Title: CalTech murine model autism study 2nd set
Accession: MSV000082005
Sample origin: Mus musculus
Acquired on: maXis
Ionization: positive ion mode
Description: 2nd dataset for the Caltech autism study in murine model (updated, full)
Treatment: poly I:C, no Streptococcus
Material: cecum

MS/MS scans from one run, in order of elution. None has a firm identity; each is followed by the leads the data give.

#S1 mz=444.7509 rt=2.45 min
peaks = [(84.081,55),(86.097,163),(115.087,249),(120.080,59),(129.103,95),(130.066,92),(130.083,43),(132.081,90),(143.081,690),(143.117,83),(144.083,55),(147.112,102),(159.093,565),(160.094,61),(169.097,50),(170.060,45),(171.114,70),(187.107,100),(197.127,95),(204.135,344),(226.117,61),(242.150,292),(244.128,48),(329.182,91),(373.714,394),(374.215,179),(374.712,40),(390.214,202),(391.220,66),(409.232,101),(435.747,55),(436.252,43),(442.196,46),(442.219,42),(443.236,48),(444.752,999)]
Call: By mass alone: 169.097 C8H13N2O2+, 143.081 C6H11N2O2+, 132.081 C9H10N+, 129.103 C6H13N2O+, 86.097 C5H12N+, 84.081 C5H10N+. Commonly read as 86.097 (leucine or isoleucine immonium), though other structures fit. Formula: undetermined. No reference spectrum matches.

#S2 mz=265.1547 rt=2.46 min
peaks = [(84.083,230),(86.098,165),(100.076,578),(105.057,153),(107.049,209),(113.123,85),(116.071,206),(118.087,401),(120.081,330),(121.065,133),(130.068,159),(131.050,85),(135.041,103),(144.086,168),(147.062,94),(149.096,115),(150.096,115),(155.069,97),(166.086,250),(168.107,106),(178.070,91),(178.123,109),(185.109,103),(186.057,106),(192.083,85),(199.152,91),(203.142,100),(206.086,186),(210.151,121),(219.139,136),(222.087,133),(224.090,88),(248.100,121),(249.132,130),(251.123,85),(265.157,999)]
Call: By mass alone: 149.096 C10H13O+, 121.065 C8H9O+, 120.081 C8H10N+, 116.071 C5H10NO2+, 107.049 C7H7O+, 100.076 C5H10NO+. Commonly read as 120.081 (phenylalanine immonium), though other structures fit. Formula: undetermined. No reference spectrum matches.

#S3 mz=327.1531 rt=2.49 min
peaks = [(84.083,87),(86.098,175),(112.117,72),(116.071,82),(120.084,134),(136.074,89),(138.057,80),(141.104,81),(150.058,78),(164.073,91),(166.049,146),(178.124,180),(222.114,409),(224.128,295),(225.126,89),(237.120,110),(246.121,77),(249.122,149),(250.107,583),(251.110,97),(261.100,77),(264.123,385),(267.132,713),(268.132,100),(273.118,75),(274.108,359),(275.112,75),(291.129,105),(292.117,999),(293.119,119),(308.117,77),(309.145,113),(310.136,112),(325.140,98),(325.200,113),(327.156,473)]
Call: Best ion formula, uncertain: C15H23N2O6+.

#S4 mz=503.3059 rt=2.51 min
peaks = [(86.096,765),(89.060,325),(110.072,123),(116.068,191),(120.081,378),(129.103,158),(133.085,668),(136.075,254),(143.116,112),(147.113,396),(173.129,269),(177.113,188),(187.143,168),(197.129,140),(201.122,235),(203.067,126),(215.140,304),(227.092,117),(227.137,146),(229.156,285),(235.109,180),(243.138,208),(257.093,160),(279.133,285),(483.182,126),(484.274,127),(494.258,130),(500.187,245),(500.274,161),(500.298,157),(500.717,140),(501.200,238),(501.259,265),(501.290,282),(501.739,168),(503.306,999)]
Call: By mass alone: 147.113 C6H15N2O2+, 129.103 C6H13N2O+, 120.081 C8H10N+, 86.096 C5H12N+. Commonly read as 120.081 (phenylalanine immonium), though other structures fit. Formula: undetermined. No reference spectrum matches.

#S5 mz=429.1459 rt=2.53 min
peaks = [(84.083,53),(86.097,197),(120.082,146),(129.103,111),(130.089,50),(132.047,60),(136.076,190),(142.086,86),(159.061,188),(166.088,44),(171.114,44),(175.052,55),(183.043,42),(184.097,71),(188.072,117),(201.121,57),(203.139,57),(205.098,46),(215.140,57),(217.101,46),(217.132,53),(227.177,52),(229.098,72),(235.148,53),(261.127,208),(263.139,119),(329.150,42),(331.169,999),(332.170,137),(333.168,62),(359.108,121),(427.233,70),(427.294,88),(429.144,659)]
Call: Ion C15H30N2O8PS+, likely [M+H]+ of C15H29N2O8PS; structure open. Class: Carboxylic acids and derivatives.
Structure candidates for C15H29N2O8PS [M+H]+, most likely first: butanoyl-4'-phosphopantetheine, CCCC(=O)SCCNC(=O)CCNC(=O)C(O)C(C)(C)COP(=O)(O)O (47%) | other (53%)
Peak assignments: 86.097 = C5H12N+ | 120.082 = C8H10N+ | 129.103 = C6H13N2O+ | 132.047 = C5H10NOS+ | 136.076 = C8H10NO+ | 142.086 = C7H12NO2+ | 171.114 = C8H15N2O2+ | 175.052 = C7H12O3P+ | 184.097 = C9H14NO3+ | 203.139 = C9H19N2O3+ | 205.098 = C11H13N2O2+ | 235.148 = C10H23N2O2S+ | 261.127 = C11H21N2O3S+ | 263.139 = C14H19N2O3+ | 331.169 = C15H27N2O4S+ | 429.144 = precursor

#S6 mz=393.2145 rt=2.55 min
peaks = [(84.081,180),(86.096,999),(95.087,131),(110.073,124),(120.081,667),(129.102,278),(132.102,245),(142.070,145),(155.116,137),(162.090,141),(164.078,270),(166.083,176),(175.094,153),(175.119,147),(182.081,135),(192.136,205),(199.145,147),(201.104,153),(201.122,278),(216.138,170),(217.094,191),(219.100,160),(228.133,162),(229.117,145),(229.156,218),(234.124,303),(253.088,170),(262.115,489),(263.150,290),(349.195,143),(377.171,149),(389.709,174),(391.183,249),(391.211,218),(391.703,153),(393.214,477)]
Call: By mass alone: 132.102 C6H14NO2+, 129.102 C6H13N2O+, 120.081 C8H10N+, 86.096 C5H12N+, 84.081 C5H10N+. Commonly read as 120.081 (phenylalanine immonium), 86.096 (leucine or isoleucine immonium), 84.081 (lysine or pipecolate immonium), though other structures fit. Formula: undetermined. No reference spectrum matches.

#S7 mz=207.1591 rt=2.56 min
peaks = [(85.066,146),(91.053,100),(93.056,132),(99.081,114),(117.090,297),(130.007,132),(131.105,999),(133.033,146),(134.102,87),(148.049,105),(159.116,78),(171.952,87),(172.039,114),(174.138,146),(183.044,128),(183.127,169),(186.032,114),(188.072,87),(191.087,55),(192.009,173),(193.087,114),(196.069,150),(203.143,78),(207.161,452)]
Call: Best ion formula, uncertain: C10H23O4+. This spectrum alone may not be enough to confirm it. Much of the strong signal is not assigned to this ion.

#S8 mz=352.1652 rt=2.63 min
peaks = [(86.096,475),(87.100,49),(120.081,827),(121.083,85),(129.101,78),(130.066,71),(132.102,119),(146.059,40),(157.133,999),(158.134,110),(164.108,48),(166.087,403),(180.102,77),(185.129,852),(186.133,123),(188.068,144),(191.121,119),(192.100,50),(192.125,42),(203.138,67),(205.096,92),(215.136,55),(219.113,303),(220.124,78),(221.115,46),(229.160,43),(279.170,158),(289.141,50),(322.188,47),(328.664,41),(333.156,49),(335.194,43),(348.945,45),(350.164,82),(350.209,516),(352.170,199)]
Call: Tentatively H-phe-trp-oh, NC(Cc1ccccc1)C(=O)NC(Cc1c[nH]c2ccccc12)C(=O)O or a related isomer (C20H21N3O3, [M+H]+).
